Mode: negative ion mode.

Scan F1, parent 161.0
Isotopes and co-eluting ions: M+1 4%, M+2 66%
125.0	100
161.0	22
Best ion formula, uncertain: C6H3Cl2O-. This scan alone may not settle the call. It comes off at 35.6 min. Energy setting: 35.

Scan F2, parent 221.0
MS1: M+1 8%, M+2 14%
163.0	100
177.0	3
Ion formula C8H5Cl2O3-; adduct and structure open. What was isolated is the M+2 isotope of that ion. It comes off at 35.6 min. Energy setting: 35.

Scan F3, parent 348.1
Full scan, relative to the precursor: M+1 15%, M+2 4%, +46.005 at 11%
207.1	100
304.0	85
Best ion formula, uncertain: C16H18N3O4S-. This scan alone may not settle the call. It comes off at 35.6 min. Energy setting: 35.

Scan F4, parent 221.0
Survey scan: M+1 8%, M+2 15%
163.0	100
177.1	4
Tentatively 2,4-Dichlorophenoxyacetic acid, O=C(O)COc1ccc(Cl)cc1Cl (C8H6Cl2O3, [M-H]-). What was isolated is the M+2 isotope of that ion. Confidence 0.67. It comes off at 35.6 min. Energy setting: 35.

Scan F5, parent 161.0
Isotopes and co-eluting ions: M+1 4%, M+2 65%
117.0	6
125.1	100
Best ion formula, uncertain: C6H3Cl2O-. This scan alone may not settle the call. It comes off at 35.6 min. Energy setting: 35.

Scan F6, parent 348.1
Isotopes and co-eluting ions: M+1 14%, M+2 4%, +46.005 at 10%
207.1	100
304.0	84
[M-H]- of C16H19N3O4S; a weak lead is Ampicillin, CC1(C)SC2C(NC(=O)C(N)c3ccccc3)C(=O)N2C1C(=O)O or something close to it. This scan alone may not settle the call. Confidence 0.56. It comes off at 35.6 min. Energy setting: 35.
Structure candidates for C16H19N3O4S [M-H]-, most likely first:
  56% Ampicillin, CC1(C)SC2C(NC(=O)C(N)c3ccccc3)C(=O)N2C1C(=O)O
  3% CC1(C)SC2CN(NC(=O)Cc3ccccc3)C(=O)N2C1C(=O)O
  3% CC1(C(=O)O)CSC2C(NC(=O)C(N)c3ccccc3)C(=O)N2C1
  38% not listed

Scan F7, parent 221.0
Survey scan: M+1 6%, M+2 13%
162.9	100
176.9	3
Best ion formula, uncertain: C8H5Cl2O3-. What was isolated is the M+2 isotope of that ion. It comes off at 35.6 min. Energy setting: 35.

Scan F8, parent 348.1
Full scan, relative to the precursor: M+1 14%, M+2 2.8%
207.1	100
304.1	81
[M-H]- of C16H19N3O4S; a weak lead is Ampicillin, CC1(C)SC2C(NC(=O)C(N)c3ccccc3)C(=O)N2C1C(=O)O or something close to it. Confidence 0.64. It comes off at 35.7 min. Energy setting: 35.
Structure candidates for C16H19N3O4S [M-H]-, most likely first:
  49% Ampicillin, CC1(C)SC2C(NC(=O)C(N)c3ccccc3)C(=O)N2C1C(=O)O
  4% Penicillin T, CC1(C)SC2C(NC(=O)Cc3ccc(N)cc3)C(=O)N2C1C(=O)O
  47% not listed

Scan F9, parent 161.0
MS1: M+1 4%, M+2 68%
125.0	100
Best ion formula, uncertain: C6H3Cl2O-. This scan alone may not settle the call. It comes off at 35.7 min. Energy setting: 35.

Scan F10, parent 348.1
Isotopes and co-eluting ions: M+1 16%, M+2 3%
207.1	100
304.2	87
[M-H]- of C16H19N3O4S; a weak lead is Ampicillin, CC1(C)SC2C(NC(=O)C(N)c3ccccc3)C(=O)N2C1C(=O)O or something close to it. This scan alone may not settle the call. Confidence 0.56. It comes off at 35.7 min. Energy setting: 35.
Structure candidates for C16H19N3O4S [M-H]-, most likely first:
  56% Ampicillin, CC1(C)SC2C(NC(=O)C(N)c3ccccc3)C(=O)N2C1C(=O)O
  3% CC1(C)SC2CN(NC(=O)Cc3ccccc3)C(=O)N2C1C(=O)O
  3% CC1(C(=O)O)CSC2C(NC(=O)C(N)c3ccccc3)C(=O)N2C1
  38% not listed

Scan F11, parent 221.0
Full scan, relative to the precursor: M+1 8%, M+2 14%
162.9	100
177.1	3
Ion formula C8H5Cl2O3-; adduct and structure open. What was isolated is the M+2 isotope of that ion. It comes off at 35.7 min. Energy setting: 35.

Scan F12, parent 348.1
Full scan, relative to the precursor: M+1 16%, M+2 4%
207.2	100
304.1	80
Best ion formula, uncertain: C16H18N3O4S-. This scan alone may not settle the call. It comes off at 35.7 min. Energy setting: 35.

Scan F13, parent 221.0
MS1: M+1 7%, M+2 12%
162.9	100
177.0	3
Best ion formula, uncertain: C8H5Cl2O3-. What was isolated is the M+2 isotope of that ion. It comes off at 35.7 min. Energy setting: 35.

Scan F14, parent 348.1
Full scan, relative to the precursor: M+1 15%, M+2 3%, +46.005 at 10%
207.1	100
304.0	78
[M-H]- of C16H19N3O4S; a weak lead is Ampicillin, CC1(C)SC2C(NC(=O)C(N)c3ccccc3)C(=O)N2C1C(=O)O or something close to it. Confidence 0.64. It comes off at 35.7 min. Energy setting: 35.
Structure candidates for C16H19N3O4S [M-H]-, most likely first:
  46% Ampicillin, CC1(C)SC2C(NC(=O)C(N)c3ccccc3)C(=O)N2C1C(=O)O
  54% not listed

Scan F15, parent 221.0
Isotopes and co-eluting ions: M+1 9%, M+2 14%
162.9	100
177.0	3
Best ion formula, uncertain: C8H5Cl2O3-. What was isolated is the M+2 isotope of that ion. It comes off at 35.8 min. Energy setting: 35.

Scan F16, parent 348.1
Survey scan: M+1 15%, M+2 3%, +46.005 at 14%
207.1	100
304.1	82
Best ion formula, uncertain: C16H18N3O4S-. This scan alone may not settle the call. It comes off at 35.8 min. Energy setting: 35.

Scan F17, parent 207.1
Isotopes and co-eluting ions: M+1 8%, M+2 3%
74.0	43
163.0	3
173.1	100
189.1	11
Best ion formula, uncertain: C10H11N2OS-. May be an in-source fragment. It comes off at 35.8 min. Energy setting: 35.

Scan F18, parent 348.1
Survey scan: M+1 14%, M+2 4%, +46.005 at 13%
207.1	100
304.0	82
[M-H]- of C16H19N3O4S; a weak lead is Ampicillin, CC1(C)SC2C(NC(=O)C(N)c3ccccc3)C(=O)N2C1C(=O)O or something close to it. This scan alone may not settle the call. Confidence 0.56. It comes off at 35.8 min. Energy setting: 35.
Structure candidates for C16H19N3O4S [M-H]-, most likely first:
  56% Ampicillin, CC1(C)SC2C(NC(=O)C(N)c3ccccc3)C(=O)N2C1C(=O)O
  6% CC1(C)SC2CN(NC(=O)Cc3ccccc3)C(=O)N2C1C(=O)O
  6% Penicillin T, CC1(C)SC2C(NC(=O)Cc3ccc(N)cc3)C(=O)N2C1C(=O)O
  4% cephradine, CC1=C(C(=O)O)N2C(=O)C(NC(=O)C(N)C3=CCC=CC3)C2SC1
  28% not listed

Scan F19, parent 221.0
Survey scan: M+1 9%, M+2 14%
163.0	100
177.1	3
Best ion formula, uncertain: C8H5Cl2O3-. What was isolated is the M+2 isotope of that ion. It comes off at 35.8 min. Energy setting: 35.

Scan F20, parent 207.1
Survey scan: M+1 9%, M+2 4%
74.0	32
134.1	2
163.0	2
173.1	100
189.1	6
Best ion formula, uncertain: C10H11N2OS-. May be an in-source fragment. It comes off at 35.8 min. Energy setting: 35.

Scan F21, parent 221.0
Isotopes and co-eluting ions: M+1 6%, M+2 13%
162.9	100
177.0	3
Tentatively 2,4-Dichlorophenoxyacetic acid, O=C(O)COc1ccc(Cl)cc1Cl (C8H6Cl2O3, [M-H]-). What was isolated is the M+2 isotope of that ion. Confidence 0.52. It comes off at 35.8 min. Energy setting: 35.

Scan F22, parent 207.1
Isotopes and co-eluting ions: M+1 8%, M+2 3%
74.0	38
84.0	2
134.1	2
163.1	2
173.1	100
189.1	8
Best ion formula, uncertain: C10H11N2OS-. May be an in-source fragment. It comes off at 35.9 min. Energy setting: 35.

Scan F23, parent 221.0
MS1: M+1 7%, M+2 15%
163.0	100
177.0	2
Best ion formula, uncertain: C8H5Cl2O3-. What was isolated is the M+2 isotope of that ion. It comes off at 35.9 min. Energy setting: 35.

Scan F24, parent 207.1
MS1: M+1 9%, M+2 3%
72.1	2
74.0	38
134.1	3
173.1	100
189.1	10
Best ion formula, uncertain: C10H11N2OS-. May be an in-source fragment. It comes off at 35.9 min. Energy setting: 35.

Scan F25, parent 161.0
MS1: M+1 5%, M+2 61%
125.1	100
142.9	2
Best ion formula, uncertain: C6H3Cl2O-. This scan alone may not settle the call. It comes off at 35.9 min. Energy setting: 35.

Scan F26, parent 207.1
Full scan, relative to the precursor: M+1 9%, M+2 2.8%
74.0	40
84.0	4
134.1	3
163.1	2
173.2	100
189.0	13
Best ion formula, uncertain: C10H11N2OS-. May be an in-source fragment. It comes off at 35.9 min. Energy setting: 35.

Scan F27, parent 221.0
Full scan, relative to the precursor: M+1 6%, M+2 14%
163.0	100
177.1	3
Best ion formula, uncertain: C8H5Cl2O3-. What was isolated is the M+2 isotope of that ion. It comes off at 36.0 min. Energy setting: 35.

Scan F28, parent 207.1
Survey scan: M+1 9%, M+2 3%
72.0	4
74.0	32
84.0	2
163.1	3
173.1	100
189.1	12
Best ion formula, uncertain: C10H11N2OS-. May be an in-source fragment. It comes off at 36.0 min. Energy setting: 35.

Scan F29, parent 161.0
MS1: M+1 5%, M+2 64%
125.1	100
Best ion formula, uncertain: C6H3Cl2O-. This scan alone may not settle the call. It comes off at 36.0 min. Energy setting: 35.

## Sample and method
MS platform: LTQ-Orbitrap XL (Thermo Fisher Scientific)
This injection: blank injection
Title: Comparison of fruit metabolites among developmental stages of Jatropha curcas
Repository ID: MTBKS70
